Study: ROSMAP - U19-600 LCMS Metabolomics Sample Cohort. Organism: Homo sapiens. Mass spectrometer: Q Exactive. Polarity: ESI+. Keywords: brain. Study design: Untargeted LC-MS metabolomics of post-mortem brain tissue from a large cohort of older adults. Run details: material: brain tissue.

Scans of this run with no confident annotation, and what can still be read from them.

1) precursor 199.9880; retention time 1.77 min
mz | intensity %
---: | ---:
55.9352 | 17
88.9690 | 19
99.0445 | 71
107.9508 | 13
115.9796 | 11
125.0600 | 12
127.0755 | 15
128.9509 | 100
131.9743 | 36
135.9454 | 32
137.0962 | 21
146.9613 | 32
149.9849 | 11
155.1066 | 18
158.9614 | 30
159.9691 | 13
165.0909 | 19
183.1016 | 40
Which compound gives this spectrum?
Likely iron adduct ion: FeC5H8N2O3+.

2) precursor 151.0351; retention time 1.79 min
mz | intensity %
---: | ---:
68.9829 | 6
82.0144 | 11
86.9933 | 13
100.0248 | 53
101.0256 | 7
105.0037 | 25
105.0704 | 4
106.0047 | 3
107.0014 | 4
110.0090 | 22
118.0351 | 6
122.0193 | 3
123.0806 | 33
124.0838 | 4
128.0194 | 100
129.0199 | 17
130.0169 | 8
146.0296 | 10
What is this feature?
Likely magnesium adduct ion: MgC5H7N2O2+.

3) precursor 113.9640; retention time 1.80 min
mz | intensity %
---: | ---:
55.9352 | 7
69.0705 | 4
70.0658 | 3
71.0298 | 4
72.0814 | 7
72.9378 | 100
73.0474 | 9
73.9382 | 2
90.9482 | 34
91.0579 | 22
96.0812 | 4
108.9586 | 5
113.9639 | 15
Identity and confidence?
Likely iron adduct ion: FeC2H4NO+.

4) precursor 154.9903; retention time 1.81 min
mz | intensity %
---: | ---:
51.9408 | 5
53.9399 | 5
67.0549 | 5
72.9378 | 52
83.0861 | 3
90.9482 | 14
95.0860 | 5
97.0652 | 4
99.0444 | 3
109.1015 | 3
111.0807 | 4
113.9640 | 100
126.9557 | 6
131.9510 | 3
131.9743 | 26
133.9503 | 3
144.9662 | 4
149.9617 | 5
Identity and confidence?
Reads as inorganic or metal-containing ion.

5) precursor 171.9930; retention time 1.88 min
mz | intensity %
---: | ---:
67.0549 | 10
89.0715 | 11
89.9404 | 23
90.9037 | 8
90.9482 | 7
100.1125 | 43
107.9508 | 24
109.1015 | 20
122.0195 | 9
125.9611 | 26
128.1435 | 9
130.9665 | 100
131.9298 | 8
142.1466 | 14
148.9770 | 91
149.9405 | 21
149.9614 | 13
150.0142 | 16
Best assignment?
Reads as inorganic or metal-containing ion.

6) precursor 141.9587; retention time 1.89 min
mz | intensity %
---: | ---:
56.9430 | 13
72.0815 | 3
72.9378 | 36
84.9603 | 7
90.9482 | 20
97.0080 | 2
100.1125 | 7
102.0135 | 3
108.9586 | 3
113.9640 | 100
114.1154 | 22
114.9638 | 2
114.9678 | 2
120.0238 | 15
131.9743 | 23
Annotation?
Reads as inorganic or metal-containing ion.

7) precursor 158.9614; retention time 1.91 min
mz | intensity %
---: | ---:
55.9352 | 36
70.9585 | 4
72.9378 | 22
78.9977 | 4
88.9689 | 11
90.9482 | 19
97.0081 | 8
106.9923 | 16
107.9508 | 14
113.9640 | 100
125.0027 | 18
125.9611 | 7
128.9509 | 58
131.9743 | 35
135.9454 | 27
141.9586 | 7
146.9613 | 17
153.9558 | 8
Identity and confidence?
Reads as inorganic or metal-containing ion.

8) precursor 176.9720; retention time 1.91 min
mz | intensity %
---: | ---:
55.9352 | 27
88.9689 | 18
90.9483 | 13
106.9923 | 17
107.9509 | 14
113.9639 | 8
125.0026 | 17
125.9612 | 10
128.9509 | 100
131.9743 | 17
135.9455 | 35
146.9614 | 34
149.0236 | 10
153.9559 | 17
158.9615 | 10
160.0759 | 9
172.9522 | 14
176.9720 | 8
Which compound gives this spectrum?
Reads as inorganic or metal-containing ion.

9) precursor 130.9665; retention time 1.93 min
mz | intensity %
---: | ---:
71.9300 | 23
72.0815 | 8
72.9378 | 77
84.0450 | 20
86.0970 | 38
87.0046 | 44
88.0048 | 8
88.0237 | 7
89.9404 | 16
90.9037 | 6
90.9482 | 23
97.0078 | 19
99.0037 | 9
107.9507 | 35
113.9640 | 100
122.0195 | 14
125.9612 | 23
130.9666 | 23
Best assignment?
Likely iron adduct ion: FeC2H5NO2+.

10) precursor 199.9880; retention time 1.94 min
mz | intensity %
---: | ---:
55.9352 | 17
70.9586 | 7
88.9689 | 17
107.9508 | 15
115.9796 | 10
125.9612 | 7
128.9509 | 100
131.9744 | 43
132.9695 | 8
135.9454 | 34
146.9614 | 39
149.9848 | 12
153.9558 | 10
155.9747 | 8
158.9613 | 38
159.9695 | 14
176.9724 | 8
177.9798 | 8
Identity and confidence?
Reads as inorganic or metal-containing ion.

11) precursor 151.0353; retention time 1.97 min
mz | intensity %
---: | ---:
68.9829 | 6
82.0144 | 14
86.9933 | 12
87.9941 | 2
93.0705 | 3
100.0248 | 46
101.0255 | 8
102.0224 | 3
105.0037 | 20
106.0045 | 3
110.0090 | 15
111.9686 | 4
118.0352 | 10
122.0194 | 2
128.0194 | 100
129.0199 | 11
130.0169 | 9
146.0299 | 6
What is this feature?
Likely magnesium adduct ion: MgC5H7N2O2+.

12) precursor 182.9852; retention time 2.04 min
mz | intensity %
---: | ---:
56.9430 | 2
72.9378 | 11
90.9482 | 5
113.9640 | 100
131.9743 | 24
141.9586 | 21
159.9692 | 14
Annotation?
Reads as inorganic or metal-containing ion.

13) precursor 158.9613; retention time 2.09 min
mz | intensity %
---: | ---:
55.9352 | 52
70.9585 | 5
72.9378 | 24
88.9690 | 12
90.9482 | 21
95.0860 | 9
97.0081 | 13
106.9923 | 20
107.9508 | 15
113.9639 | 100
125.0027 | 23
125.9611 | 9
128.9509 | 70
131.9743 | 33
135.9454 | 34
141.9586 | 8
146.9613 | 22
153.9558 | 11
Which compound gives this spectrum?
Reads as inorganic or metal-containing ion.

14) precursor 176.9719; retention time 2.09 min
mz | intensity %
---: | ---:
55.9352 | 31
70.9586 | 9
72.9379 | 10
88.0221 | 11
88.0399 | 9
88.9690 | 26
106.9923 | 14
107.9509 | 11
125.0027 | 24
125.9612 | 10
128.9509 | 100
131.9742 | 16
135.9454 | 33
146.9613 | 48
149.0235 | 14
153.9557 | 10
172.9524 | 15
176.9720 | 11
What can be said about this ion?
Reads as inorganic or metal-containing ion.

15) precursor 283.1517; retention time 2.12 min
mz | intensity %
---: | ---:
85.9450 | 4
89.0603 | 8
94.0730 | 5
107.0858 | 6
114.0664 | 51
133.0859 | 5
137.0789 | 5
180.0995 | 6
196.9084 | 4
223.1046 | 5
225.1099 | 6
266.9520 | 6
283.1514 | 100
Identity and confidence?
The ion is C13H24NaO5+. This scan alone may not settle the call.

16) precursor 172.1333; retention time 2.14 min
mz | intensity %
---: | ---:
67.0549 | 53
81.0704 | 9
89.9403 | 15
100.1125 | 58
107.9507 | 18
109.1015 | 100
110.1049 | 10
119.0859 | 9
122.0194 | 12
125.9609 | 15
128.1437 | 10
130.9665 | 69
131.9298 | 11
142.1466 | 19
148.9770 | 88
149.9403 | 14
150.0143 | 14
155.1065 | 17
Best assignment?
The ion is C9H18NO2+. Much of the strong signal is not assigned to this ion.

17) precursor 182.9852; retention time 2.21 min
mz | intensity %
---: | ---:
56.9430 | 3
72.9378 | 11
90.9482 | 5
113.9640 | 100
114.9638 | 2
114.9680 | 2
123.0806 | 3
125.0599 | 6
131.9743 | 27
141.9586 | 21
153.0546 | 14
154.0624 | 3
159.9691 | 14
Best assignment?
Reads as inorganic or metal-containing ion.

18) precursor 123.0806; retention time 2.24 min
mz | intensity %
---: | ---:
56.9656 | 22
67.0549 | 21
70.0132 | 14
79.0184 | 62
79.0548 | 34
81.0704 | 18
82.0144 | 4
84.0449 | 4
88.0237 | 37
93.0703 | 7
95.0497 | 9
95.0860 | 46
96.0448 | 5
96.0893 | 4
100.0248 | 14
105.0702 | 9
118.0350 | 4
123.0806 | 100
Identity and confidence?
Ion C8H11O+, likely [M+H]+ of C8H10O; structure open.
Peak formulas, by exact mass: 123.0806 precursor; 105.0702 C8H9+ (H2O lost); 95.0860 C7H11+ (CO lost); 95.0497 C6H7O+ (C2H4 lost); 93.0703 C7H9+ (CH2O lost); 81.0704 C6H9+ (C2H2O lost); 79.0548 C6H7+ (C2H4O lost); 79.0184 C5H3O+ (C3H8 lost); 67.0549 C5H7+ (C3H4O lost)

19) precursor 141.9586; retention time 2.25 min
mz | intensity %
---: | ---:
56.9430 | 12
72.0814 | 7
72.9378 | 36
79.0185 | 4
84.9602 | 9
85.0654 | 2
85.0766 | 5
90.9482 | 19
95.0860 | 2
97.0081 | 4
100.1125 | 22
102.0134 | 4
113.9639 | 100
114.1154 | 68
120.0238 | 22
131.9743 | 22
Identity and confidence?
Reads as inorganic or metal-containing ion.

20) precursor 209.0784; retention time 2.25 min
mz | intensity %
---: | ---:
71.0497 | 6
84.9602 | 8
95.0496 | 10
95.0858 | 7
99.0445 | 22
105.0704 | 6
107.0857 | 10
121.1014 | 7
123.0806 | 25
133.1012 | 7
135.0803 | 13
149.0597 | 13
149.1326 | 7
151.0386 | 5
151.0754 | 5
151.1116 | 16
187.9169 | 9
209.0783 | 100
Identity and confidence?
Fragments with one fitting formula: 123.0806 C8H11O+, 107.0857 C8H11+, 99.0445 C5H7O2+, 95.0858 C7H11+, 95.0496 C6H7O+.

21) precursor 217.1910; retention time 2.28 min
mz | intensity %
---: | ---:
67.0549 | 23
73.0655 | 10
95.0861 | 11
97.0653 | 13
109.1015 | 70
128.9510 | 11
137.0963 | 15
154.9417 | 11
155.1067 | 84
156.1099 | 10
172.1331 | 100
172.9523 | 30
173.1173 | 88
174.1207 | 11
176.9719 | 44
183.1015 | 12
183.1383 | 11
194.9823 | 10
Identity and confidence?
Best ion formula, uncertain: C11H25N2O2+. Another ion of the same compound would help confirm this. Much of the strong signal is not assigned to this ion.

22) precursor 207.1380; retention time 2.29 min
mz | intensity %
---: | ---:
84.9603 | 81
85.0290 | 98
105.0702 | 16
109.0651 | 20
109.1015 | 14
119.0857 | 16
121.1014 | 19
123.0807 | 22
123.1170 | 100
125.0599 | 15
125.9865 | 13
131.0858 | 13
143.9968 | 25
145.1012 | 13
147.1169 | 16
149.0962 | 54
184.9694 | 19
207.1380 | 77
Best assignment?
Ion C13H19O2+, likely [M+H]+ of C13H18O2; structure open.
Peak formulas, by exact mass: 207.1380 precursor; 149.0962 C10H13O+ (C3H6O lost); 147.1169 C11H15+ (C2H4O2 lost); 145.1012 C11H13+ (C2H6O2 lost); 131.0858 C10H11+ (C3H8O2 lost); 125.0599 C7H9O2+ (C6H10 lost); 123.1170 C9H15+ (C4H4O2 lost); 123.0807 C8H11O+ (C5H8O lost); 121.1014 C9H13+ (C4H6O2 lost); 119.0857 C9H11+ (C4H8O2 lost); 109.1015 C8H13+ (C5H6O2 lost); 109.0651 C7H9O+ (C6H10O lost); 105.0702 C8H9+ (C5H10O2 lost); 85.0290 C4H5O2+ (C9H14 lost)

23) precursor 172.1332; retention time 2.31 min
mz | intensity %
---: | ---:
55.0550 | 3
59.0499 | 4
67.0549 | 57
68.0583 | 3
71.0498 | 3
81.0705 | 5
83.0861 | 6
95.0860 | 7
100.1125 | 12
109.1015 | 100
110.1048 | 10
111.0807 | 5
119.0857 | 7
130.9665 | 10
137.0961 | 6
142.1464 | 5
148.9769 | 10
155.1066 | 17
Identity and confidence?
Ion C9H18NO2+, likely [M+NH4]+ of C9H14O2; structure open.
Peak formulas, by exact mass: 155.1066 C9H15O2+ (NH3 lost); 137.0961 C9H13O+ (H2O + NH3 lost); 119.0857 C9H11+ (2 H2O + NH3 lost); 111.0807 C7H11O+ (C2H7NO lost); 109.1015 C8H13+ (CH5NO2 lost); 95.0860 C7H11+ (C2H7NO2 lost); 83.0861 C6H11+ (C3H7NO2 lost); 81.0705 C6H9+ (C3H9NO2 lost); 67.0549 C5H7+ (C4H11NO2 lost)

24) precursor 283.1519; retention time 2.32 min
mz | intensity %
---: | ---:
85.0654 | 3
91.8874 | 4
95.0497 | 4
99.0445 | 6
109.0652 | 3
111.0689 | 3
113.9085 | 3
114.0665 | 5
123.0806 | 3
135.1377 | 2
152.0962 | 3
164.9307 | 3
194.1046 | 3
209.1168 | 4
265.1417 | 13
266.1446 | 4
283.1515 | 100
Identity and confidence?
Ion C13H24NaO5+, likely [M+Na]+ of C13H24O5; structure open. This scan alone may not settle the call.
Peak formulas, by exact mass: 283.1515 precursor; 265.1417 C13H22NaO4+ (H2O lost); 209.1168 C12H17O3+ (CH7NaO2 lost); 123.0806 C8H11O+ (C5H13NaO4 lost); 109.0652 C7H9O+ (C6H15NaO4 lost); 99.0445 C5H7O2+ (C8H17NaO3 lost); 95.0497 C6H7O+ (C7H17NaO4 lost); 85.0654 C5H9O+ (C8H15NaO4 lost)

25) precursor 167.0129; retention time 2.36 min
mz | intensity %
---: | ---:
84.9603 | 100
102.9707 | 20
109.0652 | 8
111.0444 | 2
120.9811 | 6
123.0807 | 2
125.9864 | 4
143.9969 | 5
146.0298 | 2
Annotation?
Reads as inorganic or metal-containing ion.
